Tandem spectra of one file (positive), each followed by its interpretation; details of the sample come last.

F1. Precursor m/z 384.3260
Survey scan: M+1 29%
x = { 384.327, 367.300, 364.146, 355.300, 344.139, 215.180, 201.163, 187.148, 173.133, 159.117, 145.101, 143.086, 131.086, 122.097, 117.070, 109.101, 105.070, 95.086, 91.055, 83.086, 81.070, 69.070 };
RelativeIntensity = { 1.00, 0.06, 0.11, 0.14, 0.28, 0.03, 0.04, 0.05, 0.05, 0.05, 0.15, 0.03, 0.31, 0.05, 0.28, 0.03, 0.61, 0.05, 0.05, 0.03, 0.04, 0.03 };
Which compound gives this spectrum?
Ion formula probably C26H42NO+. RT 17.3 min.
Annotated peaks: m/z 69.070 C5H9+; m/z 81.070 C6H9+; m/z 83.086 C6H11+; m/z 91.055 C7H7+; m/z 95.086 C7H11+; m/z 105.070 C8H9+; m/z 109.101 C8H13+; m/z 117.070 C9H9+; m/z 122.097 C8H12N+; m/z 131.086 C10H11+; m/z 143.086 C11H11+; m/z 145.101 C11H13+; m/z 159.117 C12H15+; m/z 173.133 C13H17+; m/z 187.148 C14H19+ (loss of C12H23NO); m/z 215.180 C16H23+ (loss of C10H19NO); m/z 367.300 C26H39O+ (loss of NH3); m/z 384.327 precursor

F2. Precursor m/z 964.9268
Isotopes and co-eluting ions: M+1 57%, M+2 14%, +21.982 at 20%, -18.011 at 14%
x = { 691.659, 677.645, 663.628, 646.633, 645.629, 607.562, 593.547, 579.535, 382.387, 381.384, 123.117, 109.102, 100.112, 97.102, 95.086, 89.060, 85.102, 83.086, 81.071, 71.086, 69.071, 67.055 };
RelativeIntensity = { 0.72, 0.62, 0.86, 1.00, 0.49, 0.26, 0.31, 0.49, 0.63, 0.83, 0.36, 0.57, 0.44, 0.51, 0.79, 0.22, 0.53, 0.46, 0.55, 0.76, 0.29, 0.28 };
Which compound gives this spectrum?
Ion formula probably C61H122NO6+. Class: Glycerolipids. RT 17.5 min.
Annotated peaks: m/z 67.055 C5H7+; m/z 69.071 C5H9+; m/z 71.086 C5H11+; m/z 81.071 C6H9+; m/z 83.086 C6H11+; m/z 85.102 C6H13+; m/z 95.086 C7H11+; m/z 97.102 C7H13+; m/z 109.102 C8H13+; m/z 123.117 C9H15+; m/z 677.645 C44H85O4+

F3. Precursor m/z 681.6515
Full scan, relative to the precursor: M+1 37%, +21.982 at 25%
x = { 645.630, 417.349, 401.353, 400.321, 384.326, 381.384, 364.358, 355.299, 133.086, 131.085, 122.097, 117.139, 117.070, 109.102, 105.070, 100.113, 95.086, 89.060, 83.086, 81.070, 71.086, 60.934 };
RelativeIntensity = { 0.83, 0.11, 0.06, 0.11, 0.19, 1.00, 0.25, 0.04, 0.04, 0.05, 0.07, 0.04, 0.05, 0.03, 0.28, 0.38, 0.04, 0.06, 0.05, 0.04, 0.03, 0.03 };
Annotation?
Ion C42H85N2O4+, likely [M+H]+ of C42H84N2O4; structure open. RT 17.5 min.
Annotated peaks: m/z 83.086 C6H11+; m/z 95.086 C7H11+; m/z 100.113 C6H14N+; m/z 105.070 C8H9+; m/z 117.070 C9H9+; m/z 117.139 C6H17N2+; m/z 122.097 C8H12N+; m/z 131.085 C10H11+; m/z 645.630 C42H81N2O2+ (loss of 2 H2O)
Chance of each structure for C42H84N2O4 [M+H]+: CCCCCCC(O)CCCCCCCCCCC(=O)NCCCCCCNC(=O)CCCCCCCCCCC(O)CCCCCC: 30%; other: 70%

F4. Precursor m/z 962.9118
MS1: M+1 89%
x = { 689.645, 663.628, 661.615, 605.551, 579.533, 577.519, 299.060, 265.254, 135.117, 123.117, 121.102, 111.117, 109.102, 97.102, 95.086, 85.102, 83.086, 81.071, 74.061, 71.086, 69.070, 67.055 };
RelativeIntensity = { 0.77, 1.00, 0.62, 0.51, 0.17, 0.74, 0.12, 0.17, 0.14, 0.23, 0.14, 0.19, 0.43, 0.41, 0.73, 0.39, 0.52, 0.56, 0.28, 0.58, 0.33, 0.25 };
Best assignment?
Composition C61H120NO6+; not identified further. RT 17.6 min.
Annotated peaks: m/z 67.055 C5H7+; m/z 69.070 C5H9+; m/z 71.086 C5H11+; m/z 81.071 C6H9+; m/z 83.086 C6H11+; m/z 85.102 C6H13+; m/z 95.086 C7H11+; m/z 97.102 C7H13+; m/z 109.102 C8H13+; m/z 111.117 C8H15+; m/z 121.102 C9H13+; m/z 123.117 C9H15+; m/z 135.117 C10H15+; m/z 265.254 C18H33O+; m/z 605.551 C39H73O4+; m/z 661.615 C43H81O4+

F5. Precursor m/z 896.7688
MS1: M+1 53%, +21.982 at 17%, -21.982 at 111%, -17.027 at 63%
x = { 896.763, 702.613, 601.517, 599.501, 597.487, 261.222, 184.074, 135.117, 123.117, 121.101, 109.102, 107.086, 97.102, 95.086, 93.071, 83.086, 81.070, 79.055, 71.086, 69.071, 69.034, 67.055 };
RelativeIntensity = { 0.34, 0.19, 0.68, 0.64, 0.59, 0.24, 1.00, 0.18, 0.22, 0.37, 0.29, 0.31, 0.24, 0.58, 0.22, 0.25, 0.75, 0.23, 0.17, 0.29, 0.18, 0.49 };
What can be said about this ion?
By mass alone: 123.117 C9H15+, 121.101 C9H13+, 109.102 C8H13+, 107.086 C8H11+, 97.102 C7H13+, 95.086 C7H11+, 93.071 C7H9+, 83.086 C6H11+, 81.070 C6H9+, 79.055 C6H7+, 71.086 C5H11+, 69.071 C5H9+, 69.034 C4H5O+, 67.055 C5H7+. No confident formula. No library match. RT 18.5 min.

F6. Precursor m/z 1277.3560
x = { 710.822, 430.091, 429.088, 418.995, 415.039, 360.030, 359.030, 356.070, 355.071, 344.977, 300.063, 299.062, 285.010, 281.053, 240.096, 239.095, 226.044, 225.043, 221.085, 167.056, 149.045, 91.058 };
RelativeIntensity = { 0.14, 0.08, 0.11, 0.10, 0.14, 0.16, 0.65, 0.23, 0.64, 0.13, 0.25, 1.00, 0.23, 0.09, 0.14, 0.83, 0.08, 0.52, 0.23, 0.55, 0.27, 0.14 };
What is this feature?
Likely siloxane background ion. RT 18.9 min.

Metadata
Organism: Danio rerio
Acquired on: Thermo Q Exactive HF-X Orbitrap
Preparation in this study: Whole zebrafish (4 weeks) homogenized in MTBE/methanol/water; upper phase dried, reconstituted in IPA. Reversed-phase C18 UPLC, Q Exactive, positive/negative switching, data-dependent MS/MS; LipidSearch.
Sample: method: reversed phase C18, positive/negative switching, lipidomics; genotype: wild type; time: 4 weeks; material: muscle; chromatography: Reversed phase; ACQUITY UPLC BEH C18 (100 x 2.1mm,1.7um)
Data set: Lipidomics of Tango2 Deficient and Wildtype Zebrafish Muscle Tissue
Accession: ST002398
